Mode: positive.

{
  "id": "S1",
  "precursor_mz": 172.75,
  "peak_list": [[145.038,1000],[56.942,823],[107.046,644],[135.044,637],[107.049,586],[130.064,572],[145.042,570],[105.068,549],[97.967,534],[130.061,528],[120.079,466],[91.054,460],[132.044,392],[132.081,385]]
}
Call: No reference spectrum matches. No confident formula. Retention 632 s.

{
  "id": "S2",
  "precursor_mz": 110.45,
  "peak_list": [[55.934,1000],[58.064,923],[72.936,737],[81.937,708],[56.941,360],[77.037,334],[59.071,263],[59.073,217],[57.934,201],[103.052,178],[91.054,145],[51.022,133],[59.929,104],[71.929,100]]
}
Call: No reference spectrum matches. No confident formula. Retention 630 s.

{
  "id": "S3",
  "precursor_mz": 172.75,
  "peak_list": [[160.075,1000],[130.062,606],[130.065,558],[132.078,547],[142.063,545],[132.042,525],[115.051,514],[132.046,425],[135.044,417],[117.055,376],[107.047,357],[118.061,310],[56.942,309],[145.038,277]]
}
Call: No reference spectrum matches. No confident formula. Retention 628 s.

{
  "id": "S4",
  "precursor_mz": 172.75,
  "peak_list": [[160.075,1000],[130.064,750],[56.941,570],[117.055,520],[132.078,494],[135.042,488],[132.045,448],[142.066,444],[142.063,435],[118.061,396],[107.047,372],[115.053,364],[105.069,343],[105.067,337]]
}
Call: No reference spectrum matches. No confident formula. Retention 628 s.

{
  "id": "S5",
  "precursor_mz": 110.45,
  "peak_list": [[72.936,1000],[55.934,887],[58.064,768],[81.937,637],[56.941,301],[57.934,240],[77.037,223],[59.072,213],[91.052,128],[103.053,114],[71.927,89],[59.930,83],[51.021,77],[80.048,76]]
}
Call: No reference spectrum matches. No confident formula. Retention 632 s.

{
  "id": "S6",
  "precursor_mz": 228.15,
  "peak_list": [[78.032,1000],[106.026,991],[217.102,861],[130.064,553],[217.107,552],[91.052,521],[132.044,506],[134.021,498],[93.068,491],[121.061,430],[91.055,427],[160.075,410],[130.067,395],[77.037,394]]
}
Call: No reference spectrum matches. No confident formula. Retention 634 s.

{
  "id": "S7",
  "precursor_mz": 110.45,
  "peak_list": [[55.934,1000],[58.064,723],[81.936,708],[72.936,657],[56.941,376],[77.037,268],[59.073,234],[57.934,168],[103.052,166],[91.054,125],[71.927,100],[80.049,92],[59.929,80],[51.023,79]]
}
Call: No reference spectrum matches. No confident formula. Retention 631 s.

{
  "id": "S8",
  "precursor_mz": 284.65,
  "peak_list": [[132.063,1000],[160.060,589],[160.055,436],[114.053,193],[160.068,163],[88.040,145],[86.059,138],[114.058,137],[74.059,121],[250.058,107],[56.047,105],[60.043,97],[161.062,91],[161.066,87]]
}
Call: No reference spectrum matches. No confident formula. Retention 631 s.

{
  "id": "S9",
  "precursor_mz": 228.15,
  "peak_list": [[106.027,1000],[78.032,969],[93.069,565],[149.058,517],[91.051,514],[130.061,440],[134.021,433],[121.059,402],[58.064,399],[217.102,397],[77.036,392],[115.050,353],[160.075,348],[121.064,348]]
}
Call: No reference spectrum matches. No confident formula. Retention 635 s.

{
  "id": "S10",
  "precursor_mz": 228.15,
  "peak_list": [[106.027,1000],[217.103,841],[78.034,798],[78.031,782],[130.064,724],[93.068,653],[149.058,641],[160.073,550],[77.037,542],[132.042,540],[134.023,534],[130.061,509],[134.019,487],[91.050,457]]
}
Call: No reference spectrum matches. No confident formula. Fragments with one fitting formula: 78.034 C5H4N+. Retention 633 s.

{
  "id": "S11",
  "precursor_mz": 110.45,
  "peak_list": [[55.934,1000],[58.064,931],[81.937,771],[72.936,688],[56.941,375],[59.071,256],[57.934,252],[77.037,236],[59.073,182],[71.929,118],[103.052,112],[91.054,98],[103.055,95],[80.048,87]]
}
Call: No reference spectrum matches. No confident formula. Retention 633 s.

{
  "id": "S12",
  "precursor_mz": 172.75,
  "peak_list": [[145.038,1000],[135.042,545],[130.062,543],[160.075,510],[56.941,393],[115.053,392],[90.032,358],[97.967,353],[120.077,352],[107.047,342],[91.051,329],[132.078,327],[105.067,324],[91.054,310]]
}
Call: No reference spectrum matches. No confident formula. Retention 631 s.

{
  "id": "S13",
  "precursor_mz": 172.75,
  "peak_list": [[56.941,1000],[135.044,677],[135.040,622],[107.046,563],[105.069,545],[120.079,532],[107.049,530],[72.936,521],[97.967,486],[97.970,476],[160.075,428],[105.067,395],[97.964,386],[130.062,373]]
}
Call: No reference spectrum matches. No confident formula. Retention 635 s.

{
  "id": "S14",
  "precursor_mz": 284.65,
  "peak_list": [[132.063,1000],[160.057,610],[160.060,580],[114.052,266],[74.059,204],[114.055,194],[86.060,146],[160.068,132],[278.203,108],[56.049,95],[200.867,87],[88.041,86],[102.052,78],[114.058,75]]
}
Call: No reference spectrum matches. No confident formula. Fragments with one fitting formula: 56.049 C3H6N+. Retention 634 s.

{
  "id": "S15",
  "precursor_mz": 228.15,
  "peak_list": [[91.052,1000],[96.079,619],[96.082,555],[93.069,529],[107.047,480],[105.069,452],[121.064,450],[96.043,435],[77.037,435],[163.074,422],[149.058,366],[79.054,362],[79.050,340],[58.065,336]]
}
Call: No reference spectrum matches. No confident formula. Fragments with one fitting formula: 58.065 C3H8N+. Retention 628 s.

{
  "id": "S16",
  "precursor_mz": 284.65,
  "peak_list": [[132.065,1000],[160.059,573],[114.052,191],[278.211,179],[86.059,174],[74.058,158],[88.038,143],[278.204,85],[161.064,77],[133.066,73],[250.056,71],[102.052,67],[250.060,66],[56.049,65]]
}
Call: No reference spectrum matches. No confident formula. Fragments with one fitting formula: 56.049 C3H6N+. Retention 633 s.

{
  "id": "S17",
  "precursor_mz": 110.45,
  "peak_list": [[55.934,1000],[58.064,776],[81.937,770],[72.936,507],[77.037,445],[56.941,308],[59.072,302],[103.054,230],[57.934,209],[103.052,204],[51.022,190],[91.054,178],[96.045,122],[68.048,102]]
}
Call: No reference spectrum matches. No confident formula. Retention 628 s.

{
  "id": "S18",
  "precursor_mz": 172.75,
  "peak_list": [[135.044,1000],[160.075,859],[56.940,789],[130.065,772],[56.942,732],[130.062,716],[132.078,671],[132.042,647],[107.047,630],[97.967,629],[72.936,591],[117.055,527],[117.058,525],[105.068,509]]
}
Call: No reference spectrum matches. No confident formula. Retention 627 s.

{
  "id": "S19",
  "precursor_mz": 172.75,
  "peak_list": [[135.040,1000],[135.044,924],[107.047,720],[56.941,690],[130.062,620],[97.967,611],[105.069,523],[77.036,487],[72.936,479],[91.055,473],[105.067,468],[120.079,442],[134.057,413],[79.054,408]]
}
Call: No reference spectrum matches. No confident formula. Retention 633 s.

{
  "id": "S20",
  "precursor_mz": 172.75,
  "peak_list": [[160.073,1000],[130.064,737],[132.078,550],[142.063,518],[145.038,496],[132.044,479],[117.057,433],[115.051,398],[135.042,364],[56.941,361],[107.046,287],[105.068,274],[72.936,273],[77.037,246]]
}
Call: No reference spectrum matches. No confident formula. Retention 629 s.

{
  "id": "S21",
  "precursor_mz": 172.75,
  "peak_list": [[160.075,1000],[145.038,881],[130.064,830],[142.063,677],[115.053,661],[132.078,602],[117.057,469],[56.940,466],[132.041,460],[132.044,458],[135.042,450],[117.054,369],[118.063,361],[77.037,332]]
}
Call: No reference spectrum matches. No confident formula. Retention 630 s.

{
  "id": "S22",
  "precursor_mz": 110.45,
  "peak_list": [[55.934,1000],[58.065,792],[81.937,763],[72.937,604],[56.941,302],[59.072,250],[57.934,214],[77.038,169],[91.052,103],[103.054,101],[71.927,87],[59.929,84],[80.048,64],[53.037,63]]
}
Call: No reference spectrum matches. No confident formula. Retention 635 s.

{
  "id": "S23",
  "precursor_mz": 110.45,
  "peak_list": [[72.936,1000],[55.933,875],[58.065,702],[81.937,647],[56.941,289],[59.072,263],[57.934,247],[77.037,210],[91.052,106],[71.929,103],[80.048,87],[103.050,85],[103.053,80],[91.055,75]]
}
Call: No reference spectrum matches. No confident formula. Retention 634 s.

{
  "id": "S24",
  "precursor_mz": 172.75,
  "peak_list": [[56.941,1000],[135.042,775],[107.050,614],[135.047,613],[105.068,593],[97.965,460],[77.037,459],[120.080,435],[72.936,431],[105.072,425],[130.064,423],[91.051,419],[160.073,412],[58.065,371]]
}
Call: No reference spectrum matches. No confident formula. Retention 634 s.

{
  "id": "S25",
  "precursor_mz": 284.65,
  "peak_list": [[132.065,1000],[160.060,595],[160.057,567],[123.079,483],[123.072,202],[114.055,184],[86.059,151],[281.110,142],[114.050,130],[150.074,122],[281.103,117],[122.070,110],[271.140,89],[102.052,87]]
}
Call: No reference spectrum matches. No confident formula. Retention 627 s.

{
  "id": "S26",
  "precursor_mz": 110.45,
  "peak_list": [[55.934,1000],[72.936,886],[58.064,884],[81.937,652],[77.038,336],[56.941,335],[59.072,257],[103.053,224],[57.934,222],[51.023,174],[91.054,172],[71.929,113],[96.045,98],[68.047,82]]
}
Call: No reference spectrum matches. No confident formula. Retention 628 s.

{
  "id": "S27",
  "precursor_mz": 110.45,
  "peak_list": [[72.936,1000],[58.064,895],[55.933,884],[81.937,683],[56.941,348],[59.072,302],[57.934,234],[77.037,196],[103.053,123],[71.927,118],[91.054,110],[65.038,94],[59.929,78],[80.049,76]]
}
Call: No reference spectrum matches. No confident formula. Retention 632 s.

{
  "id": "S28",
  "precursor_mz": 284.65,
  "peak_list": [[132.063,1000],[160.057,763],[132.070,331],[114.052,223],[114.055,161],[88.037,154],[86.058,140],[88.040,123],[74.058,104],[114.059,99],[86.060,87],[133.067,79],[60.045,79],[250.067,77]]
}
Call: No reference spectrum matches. No confident formula. Retention 630 s.

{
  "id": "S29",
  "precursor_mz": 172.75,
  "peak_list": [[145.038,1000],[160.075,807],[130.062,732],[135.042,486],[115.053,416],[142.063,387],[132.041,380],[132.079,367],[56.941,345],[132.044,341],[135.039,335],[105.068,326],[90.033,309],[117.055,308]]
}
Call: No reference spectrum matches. No confident formula. Retention 630 s.

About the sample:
Organism listed for the study: Water
Study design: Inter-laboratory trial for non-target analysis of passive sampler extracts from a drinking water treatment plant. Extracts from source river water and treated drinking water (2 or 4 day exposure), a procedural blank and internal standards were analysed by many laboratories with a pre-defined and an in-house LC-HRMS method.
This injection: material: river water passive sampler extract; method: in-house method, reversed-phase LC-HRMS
